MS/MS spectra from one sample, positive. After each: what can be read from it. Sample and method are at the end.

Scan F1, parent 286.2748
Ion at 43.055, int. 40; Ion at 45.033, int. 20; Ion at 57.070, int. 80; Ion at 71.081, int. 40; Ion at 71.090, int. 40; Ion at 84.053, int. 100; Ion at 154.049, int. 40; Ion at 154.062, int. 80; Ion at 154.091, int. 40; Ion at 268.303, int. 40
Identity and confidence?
Ion formula probably C17H36NO2+. A better scan would help confirm this. Some main peaks are unassigned, so the spectrum may be mixed. The spectrum may be mixed. Retention time: 1.9 min.

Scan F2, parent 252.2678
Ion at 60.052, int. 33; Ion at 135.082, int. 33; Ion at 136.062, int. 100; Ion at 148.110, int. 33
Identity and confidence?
Ion formula probably C17H34N+. Possibly formed in the source. Some main peaks are unassigned, so the spectrum may be mixed. The spectrum may be mixed. Retention time: 1.9 min.

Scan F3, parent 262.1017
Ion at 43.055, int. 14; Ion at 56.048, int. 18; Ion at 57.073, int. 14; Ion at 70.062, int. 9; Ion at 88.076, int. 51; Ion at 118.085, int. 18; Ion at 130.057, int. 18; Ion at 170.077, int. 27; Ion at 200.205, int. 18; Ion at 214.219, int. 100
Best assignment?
Small ions: 118.085 C5H12NO2+, 88.076 C4H10NO+, 43.055 C3H7+. No formula scored well. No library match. Retention time: 1.9 min.

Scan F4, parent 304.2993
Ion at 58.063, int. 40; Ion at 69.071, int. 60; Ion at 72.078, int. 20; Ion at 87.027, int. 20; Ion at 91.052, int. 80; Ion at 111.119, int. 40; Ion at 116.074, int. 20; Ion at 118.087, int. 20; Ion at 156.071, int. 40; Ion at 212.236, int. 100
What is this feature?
Small ions: 69.071 C5H9+. No formula scored well. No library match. Retention time: 1.9 min.

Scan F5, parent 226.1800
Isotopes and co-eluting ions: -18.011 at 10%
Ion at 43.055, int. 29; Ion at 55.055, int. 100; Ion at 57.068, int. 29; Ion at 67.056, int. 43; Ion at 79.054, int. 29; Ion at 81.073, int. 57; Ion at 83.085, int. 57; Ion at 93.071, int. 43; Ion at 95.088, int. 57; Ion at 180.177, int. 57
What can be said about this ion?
Fragments: 93.071 C7H9+, 83.085 C6H11+, 55.055 C4H7+. The ion is C13H24NO2+. Some main peaks are unassigned, so the spectrum may be mixed. Retention time: 1.9 min.

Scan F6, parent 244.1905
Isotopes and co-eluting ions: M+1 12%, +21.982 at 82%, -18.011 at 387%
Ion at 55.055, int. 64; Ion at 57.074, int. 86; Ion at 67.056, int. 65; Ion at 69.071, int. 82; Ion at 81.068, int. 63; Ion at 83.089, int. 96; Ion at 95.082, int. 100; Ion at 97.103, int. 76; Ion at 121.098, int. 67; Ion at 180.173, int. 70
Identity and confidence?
Mass differences fit CH2O2 + H2O to 180.173. Assigned ions: 180.173 C12H22N+, 69.071 C5H9+, 55.055 C4H7+. C13H26NO3+; most likely C13H25NO3 as [M+H]+. No structure assigned. Some main peaks are unassigned, so the spectrum may be mixed. Retention time: 1.9 min.

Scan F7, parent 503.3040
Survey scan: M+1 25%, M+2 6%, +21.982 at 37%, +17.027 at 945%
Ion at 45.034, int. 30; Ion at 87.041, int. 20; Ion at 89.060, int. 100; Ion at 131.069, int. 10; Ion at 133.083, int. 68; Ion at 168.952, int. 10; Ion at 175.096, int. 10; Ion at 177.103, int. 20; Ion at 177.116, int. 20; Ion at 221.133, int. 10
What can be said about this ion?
Tentatively undecaethylene glycol, OCCOCCOCCOCCOCCOCCOCCOCCOCCOCCOCCO (C22H46O12, [M+H]+). Another ion of the same compound would help confirm this. Retention time: 1.9 min.

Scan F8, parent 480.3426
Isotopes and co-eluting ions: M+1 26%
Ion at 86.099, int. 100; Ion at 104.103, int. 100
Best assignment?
Ion formula probably C24H51NO6P+. A better scan would help confirm this. Retention time: 1.9 min.

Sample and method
Organism: Homo sapiens
Acquired on: ABI Sciex 6600 TripleTOF
Sample: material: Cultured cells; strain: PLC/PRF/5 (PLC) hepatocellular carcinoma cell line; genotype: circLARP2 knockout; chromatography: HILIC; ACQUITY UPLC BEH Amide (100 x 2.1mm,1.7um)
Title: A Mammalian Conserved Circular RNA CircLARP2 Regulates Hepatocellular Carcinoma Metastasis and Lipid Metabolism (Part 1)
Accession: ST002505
